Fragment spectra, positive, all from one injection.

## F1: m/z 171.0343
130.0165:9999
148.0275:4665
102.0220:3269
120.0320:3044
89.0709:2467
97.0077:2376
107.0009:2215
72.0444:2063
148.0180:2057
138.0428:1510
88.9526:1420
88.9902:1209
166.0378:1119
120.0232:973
Formula: undetermined. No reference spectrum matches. Elutes at 0.2 min.

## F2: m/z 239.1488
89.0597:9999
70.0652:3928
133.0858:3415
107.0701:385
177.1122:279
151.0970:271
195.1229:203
Small ions: 133.0858 C6H13O3+, 89.0597 C4H9O2+, 70.0652 C4H8N+. Commonly read as 133.0858 (polyethylene glycol unit), 89.0597 (polyethylene glycol unit), 70.0652 (proline immonium), though other structures fit. Formula: undetermined. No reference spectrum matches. Elutes at 0.5 min.

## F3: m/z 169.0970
169.0977:9999 (C8H13N2O2+ (precursor))
70.0652:6171 (C4H8N+ pyrrolinium (proline/pyrrolidine immonium))
98.0601:1111 (C5H8NO+ loss of C3H5NO)
141.1021:803 (C7H13N2O+ loss of CO)
72.0444:764 (C3H6NO+ loss of C5H7NO)
128.0192:445
96.0808:319 (C6H10N+ loss of C2H3NO2)
151.0864:261 (C8H11N2O+ loss of H2O)
146.0300:200
85.0760:198
109.0761:169
109.0649:144
113.1073:137
152.0709:126
Likely Cyclo(-Ala-Pro), CC1N=C(O)C2CCCN2C1=O (C8H12N2O2, [M+H]+). (p = 0.71). Elutes at 0.4 min.
Ranked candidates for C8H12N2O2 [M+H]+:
Cyclo(-Ala-Pro), CC1N=C(O)C2CCCN2C1=O: 71%
something else: 29%

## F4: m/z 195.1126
195.1127:9999 (C10H15N2O2+ (precursor))
138.0661:9083
70.0651:4954 (C4H8N+ loss of C6H7NO2)
89.0597:3639
98.0601:2030 (C5H8NO+ loss of C5H7NO)
110.0712:1201
133.0857:811
167.1179:518 (C9H15N2O+ loss of CO)
139.1229:473 (C8H15N2+ loss of C2O2)
69.0447:295
125.0709:219
107.0703:218
83.0603:218
Tentative composition C10H15N2O2+. (p = 0.88). Elutes at 0.4 min.

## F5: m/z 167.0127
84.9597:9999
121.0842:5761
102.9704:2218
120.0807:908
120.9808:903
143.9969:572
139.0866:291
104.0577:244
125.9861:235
Reads as calcium adduct ion (CaC5H7N2O2+). A better scan would help confirm this. (p = 0.87). Elutes at 0.4 min.

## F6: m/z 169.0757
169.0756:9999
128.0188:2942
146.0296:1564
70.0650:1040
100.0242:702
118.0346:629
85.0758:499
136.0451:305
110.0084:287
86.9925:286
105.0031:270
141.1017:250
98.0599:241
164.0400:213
Tentative composition C11H9N2+. This spectrum alone may not be enough to confirm it. Elutes at 0.3 min.

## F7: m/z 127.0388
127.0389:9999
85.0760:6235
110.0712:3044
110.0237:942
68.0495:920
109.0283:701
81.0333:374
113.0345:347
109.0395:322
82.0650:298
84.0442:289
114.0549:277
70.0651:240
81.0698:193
The ion is C6H7O3+. A better scan would help confirm this. Elutes at 0.4 min.

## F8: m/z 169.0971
169.0975:9999 (C8H13N2O2+ (precursor))
70.0651:6197 (C4H8N+ loss of C4H5NO2)
128.0191:2296
146.0299:1389
98.0600:1112 (C5H8NO+ loss of C3H5NO)
141.1020:1094 (C7H13N2O+ loss of CO)
85.0760:945 (C4H9N2+ loss of C4H4O2)
118.0347:644
72.0443:618 (C3H6NO+ loss of C5H7NO)
100.0242:563
109.0760:372 (C6H9N2+ loss of C2H4O2)
152.0704:340 (C8H10NO2+ loss of NH3)
136.0452:307
96.0807:277 (C6H10N+ loss of C2H3NO2)
[M+H]+ of C8H12N2O2; best candidate, uncertain: Cyclo(-Ala-Pro), CC1N=C(O)C2CCCN2C1=O. (p = 0.66). Elutes at 0.3 min.
Ranked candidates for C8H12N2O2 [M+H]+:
Cyclo(-Ala-Pro), CC1N=C(O)C2CCCN2C1=O: 66%
something else: 34%

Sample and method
Source given for the study: community of bacterial strains
MS platform: Q Exactive Plus
Study design: Bacterial strains were isolated from the Neptune's Cup sponge Cliona patera, grown in marine broth and extracted with ethyl acetate. Extracts of quorum sensing inhibitory strains were profiled by LC-MS/MS molecular networking to compare their chemistry.
Run details: material: bacterial culture ethyl acetate extract; setting: sponge outer cup; method: Q Exactive Plus, C18, positive mode; medium: marine broth; extract: ethyl acetate
Dataset: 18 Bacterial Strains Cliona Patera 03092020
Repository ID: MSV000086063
